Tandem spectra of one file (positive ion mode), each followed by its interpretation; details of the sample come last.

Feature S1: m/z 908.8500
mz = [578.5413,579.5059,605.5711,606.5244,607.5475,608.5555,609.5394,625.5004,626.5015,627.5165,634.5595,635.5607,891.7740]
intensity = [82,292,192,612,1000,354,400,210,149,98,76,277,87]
Ion formula probably C57H112NO6+. The selected precursor is its M+2 isotope peak. RT 1759 s.

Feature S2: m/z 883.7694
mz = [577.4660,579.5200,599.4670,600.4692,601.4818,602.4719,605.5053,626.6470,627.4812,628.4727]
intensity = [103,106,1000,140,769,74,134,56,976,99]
Ion formula probably C55H104NaO6+. A better scan would help confirm this. RT 1722 s.

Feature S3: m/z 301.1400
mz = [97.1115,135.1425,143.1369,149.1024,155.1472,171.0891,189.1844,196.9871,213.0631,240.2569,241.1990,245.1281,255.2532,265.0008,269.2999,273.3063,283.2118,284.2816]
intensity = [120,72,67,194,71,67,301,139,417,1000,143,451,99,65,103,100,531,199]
Ion formula probably C16H22NaO4+. A better scan would help confirm this. RT 1749 s.

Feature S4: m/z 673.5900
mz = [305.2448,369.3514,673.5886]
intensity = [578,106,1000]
Ion C45H78NaO2+, likely [M+Na]+ of C45H78O2; structure open. Likely class: Steroids and steroid derivatives. RT 1735 s.
Assigned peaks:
673.5886 C45H78NaO2+ precursor
369.3514 C27H45+
305.2448 C18H34NaO2+

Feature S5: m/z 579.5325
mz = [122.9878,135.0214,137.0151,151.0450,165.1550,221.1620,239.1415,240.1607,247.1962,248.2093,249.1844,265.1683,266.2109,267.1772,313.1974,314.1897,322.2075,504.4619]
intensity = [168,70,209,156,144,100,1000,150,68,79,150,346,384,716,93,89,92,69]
Composition C37H71O4+; not identified further. A better scan would help confirm this. RT 1717 s.

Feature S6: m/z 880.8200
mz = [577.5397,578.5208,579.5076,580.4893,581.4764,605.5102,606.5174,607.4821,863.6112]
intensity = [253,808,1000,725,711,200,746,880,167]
Ion formula probably C55H108NO6+. The selected precursor is its M+2 isotope peak. RT 1712 s.

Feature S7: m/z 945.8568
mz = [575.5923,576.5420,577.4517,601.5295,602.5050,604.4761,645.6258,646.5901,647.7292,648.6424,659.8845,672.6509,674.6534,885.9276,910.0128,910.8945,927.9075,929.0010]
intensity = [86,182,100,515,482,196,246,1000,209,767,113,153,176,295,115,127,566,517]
Ion formula probably C59H113N2O6+. This ion alone may not settle the call. RT 1713 s.
Assigned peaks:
672.6509 C41H86NO5+
646.5901 C42H78O4+•
645.6258 C42H81N2O2+
601.5295 C38H69N2O3+

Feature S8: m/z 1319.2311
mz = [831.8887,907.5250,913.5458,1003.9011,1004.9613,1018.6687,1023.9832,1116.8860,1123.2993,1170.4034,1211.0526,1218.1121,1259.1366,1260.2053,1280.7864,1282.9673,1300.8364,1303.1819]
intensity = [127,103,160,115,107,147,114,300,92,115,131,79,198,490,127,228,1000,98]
Composition C90H160NO4+; not identified further. This ion alone may not settle the call. RT 1746 s.

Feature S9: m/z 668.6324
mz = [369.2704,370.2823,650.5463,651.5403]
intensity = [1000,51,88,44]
Ion formula probably C45H82NO2+. A better scan would help confirm this. Some main peaks are unassigned, so the spectrum may be mixed. RT 1734 s.

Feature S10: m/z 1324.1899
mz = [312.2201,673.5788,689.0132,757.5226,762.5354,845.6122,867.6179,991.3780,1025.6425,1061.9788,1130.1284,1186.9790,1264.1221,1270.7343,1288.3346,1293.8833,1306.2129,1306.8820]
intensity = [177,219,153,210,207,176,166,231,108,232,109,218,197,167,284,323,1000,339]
Ion formula probably C90H156NaO4+. This ion alone may not settle the call. RT 1739 s.

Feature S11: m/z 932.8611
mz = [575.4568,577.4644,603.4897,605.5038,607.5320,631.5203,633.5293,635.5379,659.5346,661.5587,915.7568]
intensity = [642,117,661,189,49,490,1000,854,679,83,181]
Ion formula probably C59H114NO6+. Some main peaks are unassigned, so the spectrum may be mixed. RT 1758 s.

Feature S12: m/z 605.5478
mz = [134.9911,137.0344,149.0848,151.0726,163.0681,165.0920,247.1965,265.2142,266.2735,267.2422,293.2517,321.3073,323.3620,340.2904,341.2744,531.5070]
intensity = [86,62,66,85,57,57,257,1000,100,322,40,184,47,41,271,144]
Composition C39H73O4+; not identified further. A better scan would help confirm this. RT 1714 s.

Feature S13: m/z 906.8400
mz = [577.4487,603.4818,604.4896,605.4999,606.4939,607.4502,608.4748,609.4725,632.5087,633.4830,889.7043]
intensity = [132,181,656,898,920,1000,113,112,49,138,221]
Ion formula probably C57H110NO6+. The selected precursor is its M+2 isotope peak. RT 1719 s.

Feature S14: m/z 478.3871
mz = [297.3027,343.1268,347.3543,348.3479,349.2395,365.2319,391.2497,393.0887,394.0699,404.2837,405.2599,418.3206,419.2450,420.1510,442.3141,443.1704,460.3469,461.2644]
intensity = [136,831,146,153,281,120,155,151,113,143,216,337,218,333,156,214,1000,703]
Ion formula probably C29H52NO4+. A better scan would help confirm this. Some main peaks are unassigned, so the spectrum may be mixed. RT 1770 s.

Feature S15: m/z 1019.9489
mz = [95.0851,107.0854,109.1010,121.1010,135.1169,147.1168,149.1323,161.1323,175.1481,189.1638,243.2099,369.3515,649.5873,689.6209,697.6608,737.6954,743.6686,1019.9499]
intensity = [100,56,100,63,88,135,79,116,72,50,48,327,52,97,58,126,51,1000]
Ion C72H123O2+, likely [M+H]+ of C72H122O2; structure open. A better scan would help confirm this. RT 1737 s.
Assigned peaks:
1019.9499 C72H123O2+ precursor
743.6686 C52H87O2+
737.6954 C54H89+
697.6608 C51H85+
689.6209 C48H81O2+
369.3515 C27H45+
243.2099 C18H27+
189.1638 C14H21+
175.1481 C13H19+
161.1323 C12H17+
149.1323 C11H17+
147.1168 C11H15+
135.1169 C10H15+
121.1010 C9H13+
109.1010 C8H13+
107.0854 C8H11+
95.0851 C7H11+
Possible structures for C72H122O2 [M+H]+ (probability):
CC(C)CCCC(C)C1CCC2C3CC=C4CC(CCCCCCCCC=CCCCCCCCC(=O)OC5CCC6(C)C(=CCC7C6CCC6(C)C(C(C)CCCC(C)C)CCC76)C5)CCC4(C)C3CCC12C (0.25)
something else (0.75)

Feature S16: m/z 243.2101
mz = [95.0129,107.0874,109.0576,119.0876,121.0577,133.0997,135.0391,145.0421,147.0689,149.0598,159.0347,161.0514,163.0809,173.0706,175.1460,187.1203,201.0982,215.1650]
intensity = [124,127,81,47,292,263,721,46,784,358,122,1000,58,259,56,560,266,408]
Composition C18H27+; not identified further. A better scan would help confirm this. Some main peaks are unassigned, so the spectrum may be mixed. RT 1741 s.

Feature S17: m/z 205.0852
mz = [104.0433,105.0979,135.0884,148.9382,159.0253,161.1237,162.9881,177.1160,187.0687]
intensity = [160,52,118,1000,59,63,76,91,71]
Ion formula probably C12H13O3+. A better scan would help confirm this. Some main peaks are unassigned, so the spectrum may be mixed. RT 1773 s.

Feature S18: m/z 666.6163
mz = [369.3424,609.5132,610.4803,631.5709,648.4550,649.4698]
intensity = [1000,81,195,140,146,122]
Ion formula probably C45H80NO2+. RT 1727 s.

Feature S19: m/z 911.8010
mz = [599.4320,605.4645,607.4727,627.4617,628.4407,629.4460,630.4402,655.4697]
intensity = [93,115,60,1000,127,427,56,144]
Composition C57H108NaO6+; not identified further. A better scan would help confirm this. Some main peaks are unassigned, so the spectrum may be mixed. RT 1748 s.

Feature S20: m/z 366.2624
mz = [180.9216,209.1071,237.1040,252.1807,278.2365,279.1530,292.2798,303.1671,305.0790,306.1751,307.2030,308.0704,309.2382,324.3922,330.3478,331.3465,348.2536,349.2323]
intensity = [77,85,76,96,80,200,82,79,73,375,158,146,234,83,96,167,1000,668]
Composition C21H36NO4+; not identified further. RT 1771 s.

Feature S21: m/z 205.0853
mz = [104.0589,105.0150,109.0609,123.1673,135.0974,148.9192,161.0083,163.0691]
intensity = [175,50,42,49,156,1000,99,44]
Composition C12H13O3+; not identified further. A better scan would help confirm this. Some main peaks are unassigned, so the spectrum may be mixed. RT 1725 s.

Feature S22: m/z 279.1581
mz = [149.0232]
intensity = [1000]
Ion C16H23O4+, likely [M+H]+ of C16H22O4; structure open. Likely class: Benzene and substituted derivatives. RT 1764 s.
Assigned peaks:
149.0232 C8H5O3+
Possible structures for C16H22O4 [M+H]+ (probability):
Dibutyl phthalate, CCCCOC(=O)c1ccccc1C(=O)OCCCC (0.27)
Octyl hydrogen phthalate, CCCCCCCCOC(=O)c1ccccc1C(=O)O (0.07)
Diisobutyl phthalate, CC(C)COC(=O)c1ccccc1C(=O)OCC(C)C (0.07)
something else (0.59)

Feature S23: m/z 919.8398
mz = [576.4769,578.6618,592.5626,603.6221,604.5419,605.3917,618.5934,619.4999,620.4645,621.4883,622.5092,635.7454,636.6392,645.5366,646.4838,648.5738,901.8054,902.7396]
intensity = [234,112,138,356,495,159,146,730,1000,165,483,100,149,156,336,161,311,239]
Ion formula probably C57H111N2O6+. This ion alone may not settle the call. RT 1715 s.

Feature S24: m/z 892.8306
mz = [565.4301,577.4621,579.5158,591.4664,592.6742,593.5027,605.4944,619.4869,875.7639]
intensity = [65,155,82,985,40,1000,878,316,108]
Ion formula probably C56H110NO6+. Some main peaks are unassigned, so the spectrum may be mixed. RT 1725 s.

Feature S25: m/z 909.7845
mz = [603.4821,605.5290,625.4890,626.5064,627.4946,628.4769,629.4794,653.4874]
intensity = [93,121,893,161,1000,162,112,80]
Composition C57H106NaO6+; not identified further. A better scan would help confirm this. RT 1720 s.

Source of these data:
Acquired on: LTQ Velos ETD
Preparation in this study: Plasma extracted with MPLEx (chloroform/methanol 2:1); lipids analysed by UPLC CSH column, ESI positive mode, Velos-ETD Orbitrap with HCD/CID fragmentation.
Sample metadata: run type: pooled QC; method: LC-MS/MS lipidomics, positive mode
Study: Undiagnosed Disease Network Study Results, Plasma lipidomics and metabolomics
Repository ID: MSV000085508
